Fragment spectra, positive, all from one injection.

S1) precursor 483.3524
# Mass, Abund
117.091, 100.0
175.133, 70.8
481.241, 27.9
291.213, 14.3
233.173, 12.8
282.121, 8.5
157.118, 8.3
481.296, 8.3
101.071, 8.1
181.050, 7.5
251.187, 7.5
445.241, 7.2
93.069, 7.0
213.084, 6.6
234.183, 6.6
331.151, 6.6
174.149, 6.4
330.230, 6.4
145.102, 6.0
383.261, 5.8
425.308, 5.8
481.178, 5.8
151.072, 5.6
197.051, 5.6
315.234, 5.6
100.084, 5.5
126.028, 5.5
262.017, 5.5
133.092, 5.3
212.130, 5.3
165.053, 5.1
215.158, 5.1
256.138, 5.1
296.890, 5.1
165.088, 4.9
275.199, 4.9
[M+H]+ of C24H50O9, probably PPG (8), CC(O)COC(C)COC(C)COC(C)COC(C)COC(C)COC(C)COC(C)CO. Class: Organooxygen compounds. Eluted at 4.2 min.
Assigned peaks: 181.050: C9H9O4+; 175.133: C9H19O3+; 145.102: C11H13+; 117.091: C6H13O2+; 93.069: C7H9+
Possible structures for C24H50O9 [M+H]+ (probability): PPG (8), CC(O)COC(C)COC(C)COC(C)COC(C)COC(C)COC(C)COC(C)CO 79%; CC(O)COC(C)COC(C)COC(C)COCC(C)OCC(C)OCC(C)OCC(C)O 4%; not listed 17%

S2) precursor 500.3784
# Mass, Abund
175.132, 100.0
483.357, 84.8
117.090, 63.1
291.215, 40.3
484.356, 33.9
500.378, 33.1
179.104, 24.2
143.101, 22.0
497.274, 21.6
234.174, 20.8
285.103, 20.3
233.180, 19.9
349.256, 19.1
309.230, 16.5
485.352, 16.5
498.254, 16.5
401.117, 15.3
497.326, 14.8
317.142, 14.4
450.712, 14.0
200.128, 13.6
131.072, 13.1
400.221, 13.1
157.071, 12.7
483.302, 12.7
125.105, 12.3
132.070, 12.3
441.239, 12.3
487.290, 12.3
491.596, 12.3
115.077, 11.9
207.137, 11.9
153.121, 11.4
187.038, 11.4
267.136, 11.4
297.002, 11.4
Tentatively PPG (8), CC(O)COC(C)COC(C)COC(C)COC(C)COC(C)COC(C)COC(C)CO (C24H50O9, [M+NH4]+). Much of the strong signal is not assigned to this ion. Eluted at 4.2 min.

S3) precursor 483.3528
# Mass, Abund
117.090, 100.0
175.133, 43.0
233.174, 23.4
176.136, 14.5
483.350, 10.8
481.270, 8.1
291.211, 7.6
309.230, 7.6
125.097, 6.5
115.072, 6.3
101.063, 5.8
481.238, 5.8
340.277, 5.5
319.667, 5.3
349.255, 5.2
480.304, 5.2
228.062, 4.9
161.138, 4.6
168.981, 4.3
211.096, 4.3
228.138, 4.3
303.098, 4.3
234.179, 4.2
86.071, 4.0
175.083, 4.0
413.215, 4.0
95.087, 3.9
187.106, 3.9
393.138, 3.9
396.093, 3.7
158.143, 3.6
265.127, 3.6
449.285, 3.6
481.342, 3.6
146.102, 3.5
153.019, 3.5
[M+H]+ of C24H50O9, probably PPG (8), CC(O)COC(C)COC(C)COC(C)COC(C)COC(C)COC(C)COC(C)CO. Class: Organooxygen compounds. Eluted at 4.2 min.
Assigned peaks: 483.350: precursor; 233.174: C12H25O4+; 211.096: C11H15O4+; 175.133: C9H19O3+; 117.090: C6H13O2+
Possible structures for C24H50O9 [M+H]+ (probability): PPG (8), CC(O)COC(C)COC(C)COC(C)COC(C)COC(C)COC(C)COC(C)CO 83%; CC(O)COC(C)COC(C)COC(C)COCC(C)OCC(C)OCC(C)OCC(C)O 4%; not listed 13%

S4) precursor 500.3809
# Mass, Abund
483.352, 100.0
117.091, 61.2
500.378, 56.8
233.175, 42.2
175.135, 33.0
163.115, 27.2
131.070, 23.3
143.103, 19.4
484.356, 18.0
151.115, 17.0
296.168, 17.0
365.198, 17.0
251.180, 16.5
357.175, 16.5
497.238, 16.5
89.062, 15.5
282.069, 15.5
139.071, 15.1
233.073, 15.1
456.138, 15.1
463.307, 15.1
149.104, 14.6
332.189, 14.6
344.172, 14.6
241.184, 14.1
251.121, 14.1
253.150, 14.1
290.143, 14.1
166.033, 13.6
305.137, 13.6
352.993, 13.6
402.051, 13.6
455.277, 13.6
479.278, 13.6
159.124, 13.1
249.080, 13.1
Ion formula probably C24H54NO9+. This scan alone may not settle the call. Eluted at 4.2 min.

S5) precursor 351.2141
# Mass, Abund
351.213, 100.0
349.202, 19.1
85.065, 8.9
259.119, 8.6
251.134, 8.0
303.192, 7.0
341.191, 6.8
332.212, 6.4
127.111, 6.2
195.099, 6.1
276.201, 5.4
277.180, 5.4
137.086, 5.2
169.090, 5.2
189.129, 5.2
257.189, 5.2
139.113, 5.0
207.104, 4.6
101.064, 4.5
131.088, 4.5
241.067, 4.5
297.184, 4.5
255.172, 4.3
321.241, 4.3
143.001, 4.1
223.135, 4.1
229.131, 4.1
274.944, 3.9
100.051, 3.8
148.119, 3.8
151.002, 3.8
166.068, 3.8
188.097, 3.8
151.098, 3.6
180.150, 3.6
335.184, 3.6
Ion formula probably C18H32NaO5+. This scan alone may not settle the call. Eluted at 4.3 min.

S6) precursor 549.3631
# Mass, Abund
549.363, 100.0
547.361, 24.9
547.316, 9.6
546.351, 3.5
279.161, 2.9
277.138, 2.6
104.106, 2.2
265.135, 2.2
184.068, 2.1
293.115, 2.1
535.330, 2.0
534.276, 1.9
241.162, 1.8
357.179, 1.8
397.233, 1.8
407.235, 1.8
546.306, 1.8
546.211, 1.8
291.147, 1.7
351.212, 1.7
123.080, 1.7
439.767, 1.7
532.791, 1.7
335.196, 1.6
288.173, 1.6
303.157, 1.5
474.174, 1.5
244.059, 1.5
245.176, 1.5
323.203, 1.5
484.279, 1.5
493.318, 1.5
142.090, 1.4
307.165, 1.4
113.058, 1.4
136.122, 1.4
Small ions: 123.080 C8H11O+. No confident formula. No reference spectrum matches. Eluted at 4.3 min.

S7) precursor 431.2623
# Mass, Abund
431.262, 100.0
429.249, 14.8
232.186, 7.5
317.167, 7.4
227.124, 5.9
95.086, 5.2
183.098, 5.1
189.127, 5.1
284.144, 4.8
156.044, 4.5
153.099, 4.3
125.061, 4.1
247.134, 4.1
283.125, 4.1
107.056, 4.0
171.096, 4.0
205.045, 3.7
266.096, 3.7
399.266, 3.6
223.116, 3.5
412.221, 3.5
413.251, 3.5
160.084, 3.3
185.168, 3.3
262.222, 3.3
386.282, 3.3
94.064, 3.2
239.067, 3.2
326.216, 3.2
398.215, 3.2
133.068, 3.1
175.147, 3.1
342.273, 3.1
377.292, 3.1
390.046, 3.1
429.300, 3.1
Precursor loses H2O to 413.251. Small ions: 95.086 C7H11+. No confident formula. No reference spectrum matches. Eluted at 4.3 min.

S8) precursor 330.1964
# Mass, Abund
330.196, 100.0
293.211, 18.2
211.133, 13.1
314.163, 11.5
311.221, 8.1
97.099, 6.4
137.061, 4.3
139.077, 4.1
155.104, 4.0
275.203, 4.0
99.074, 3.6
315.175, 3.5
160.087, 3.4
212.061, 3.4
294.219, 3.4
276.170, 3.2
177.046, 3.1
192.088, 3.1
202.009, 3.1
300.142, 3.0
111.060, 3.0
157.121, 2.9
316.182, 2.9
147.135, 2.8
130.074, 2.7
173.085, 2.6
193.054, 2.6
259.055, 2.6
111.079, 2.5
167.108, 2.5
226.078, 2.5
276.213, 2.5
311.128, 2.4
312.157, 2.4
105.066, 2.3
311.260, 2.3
Ion formula probably C22H24N3+. This scan alone may not settle the call. Eluted at 4.3 min.

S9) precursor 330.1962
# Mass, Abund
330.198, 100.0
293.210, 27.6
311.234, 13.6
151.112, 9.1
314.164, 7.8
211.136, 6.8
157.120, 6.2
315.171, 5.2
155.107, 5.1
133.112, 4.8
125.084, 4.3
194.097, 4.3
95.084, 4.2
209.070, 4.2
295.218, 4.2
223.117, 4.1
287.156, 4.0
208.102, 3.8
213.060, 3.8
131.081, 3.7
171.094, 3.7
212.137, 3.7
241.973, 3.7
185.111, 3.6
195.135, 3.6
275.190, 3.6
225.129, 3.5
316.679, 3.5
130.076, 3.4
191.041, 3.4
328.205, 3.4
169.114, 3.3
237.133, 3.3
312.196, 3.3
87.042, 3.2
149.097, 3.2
Small ions: 155.107 C9H15O2+, 151.112 C10H15O+, 131.081 C5H11N2O2+. No confident formula. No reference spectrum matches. Eluted at 4.3 min.

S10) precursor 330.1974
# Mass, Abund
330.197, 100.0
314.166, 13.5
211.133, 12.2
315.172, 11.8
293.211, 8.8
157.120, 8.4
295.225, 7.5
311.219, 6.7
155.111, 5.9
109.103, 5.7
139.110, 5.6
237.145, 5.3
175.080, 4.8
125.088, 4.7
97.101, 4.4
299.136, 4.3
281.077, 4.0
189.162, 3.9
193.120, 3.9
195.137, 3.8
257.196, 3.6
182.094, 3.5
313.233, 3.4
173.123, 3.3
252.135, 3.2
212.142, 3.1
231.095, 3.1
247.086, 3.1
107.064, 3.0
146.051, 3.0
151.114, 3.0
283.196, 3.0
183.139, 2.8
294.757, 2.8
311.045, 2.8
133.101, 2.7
Ion formula probably C22H24N3+. This scan alone may not settle the call. Eluted at 4.3 min.

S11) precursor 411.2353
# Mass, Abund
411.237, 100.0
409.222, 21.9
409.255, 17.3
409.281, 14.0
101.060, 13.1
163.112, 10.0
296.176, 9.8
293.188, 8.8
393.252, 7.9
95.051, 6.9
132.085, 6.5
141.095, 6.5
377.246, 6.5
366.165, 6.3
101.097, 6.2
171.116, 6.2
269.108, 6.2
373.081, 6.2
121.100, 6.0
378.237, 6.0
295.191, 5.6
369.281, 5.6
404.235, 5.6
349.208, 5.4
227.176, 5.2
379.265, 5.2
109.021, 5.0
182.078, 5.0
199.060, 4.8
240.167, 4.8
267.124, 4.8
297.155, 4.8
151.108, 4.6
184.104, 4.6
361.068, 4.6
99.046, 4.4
Ion formula probably C22H35O7+. This scan alone may not settle the call. Eluted at 4.3 min.

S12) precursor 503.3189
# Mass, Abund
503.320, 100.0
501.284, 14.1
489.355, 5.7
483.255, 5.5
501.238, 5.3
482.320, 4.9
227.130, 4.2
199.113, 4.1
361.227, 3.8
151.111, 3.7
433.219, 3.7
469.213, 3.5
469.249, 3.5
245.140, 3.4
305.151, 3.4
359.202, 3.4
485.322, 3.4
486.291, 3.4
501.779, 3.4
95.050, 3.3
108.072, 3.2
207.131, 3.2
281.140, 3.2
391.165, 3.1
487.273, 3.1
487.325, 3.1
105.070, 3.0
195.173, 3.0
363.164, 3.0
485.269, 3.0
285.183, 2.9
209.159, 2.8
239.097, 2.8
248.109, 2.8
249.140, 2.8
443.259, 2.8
Precursor loses NH3 to 486.291. Small ions: 105.070 C8H9+, 95.050 C6H7O+. No confident formula. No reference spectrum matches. Eluted at 4.3 min.

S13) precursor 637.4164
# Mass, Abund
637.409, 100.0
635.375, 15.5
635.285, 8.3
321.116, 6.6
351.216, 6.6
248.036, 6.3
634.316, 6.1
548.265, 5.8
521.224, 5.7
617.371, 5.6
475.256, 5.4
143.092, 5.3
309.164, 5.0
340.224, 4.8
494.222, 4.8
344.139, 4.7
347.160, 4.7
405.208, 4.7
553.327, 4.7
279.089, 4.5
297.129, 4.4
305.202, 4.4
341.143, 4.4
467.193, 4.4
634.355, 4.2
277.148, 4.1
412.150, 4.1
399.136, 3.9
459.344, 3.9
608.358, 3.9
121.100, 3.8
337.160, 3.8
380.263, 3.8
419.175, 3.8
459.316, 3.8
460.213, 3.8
Small ions: 143.092 C5H11N4O+, 121.100 C9H13+. No confident formula. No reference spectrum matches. Eluted at 4.3 min.

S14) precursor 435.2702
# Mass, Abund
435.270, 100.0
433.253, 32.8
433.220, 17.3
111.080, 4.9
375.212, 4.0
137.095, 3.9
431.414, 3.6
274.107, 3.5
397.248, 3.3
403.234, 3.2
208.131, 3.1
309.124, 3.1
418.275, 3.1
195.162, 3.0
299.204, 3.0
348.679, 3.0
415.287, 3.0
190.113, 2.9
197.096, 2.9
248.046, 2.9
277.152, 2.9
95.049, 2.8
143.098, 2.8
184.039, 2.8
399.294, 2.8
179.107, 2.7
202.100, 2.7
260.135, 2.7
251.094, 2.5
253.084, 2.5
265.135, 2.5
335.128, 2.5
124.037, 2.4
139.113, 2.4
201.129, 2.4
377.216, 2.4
Ion formula probably C23H40NaO6+. This scan alone may not settle the call. Eluted at 4.3 min.

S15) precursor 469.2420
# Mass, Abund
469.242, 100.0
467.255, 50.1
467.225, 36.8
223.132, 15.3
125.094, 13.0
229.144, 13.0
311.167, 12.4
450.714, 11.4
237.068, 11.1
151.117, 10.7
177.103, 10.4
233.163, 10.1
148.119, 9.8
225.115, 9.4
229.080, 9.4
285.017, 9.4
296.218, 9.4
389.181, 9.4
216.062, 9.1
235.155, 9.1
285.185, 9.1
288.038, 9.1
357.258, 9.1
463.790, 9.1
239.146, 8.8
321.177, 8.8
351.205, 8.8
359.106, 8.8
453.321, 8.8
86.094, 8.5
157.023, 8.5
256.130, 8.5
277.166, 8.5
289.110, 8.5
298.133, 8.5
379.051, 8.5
Ion formula probably C23H34N4NaO5+. This ion alone may not settle the call. Eluted at 4.4 min.
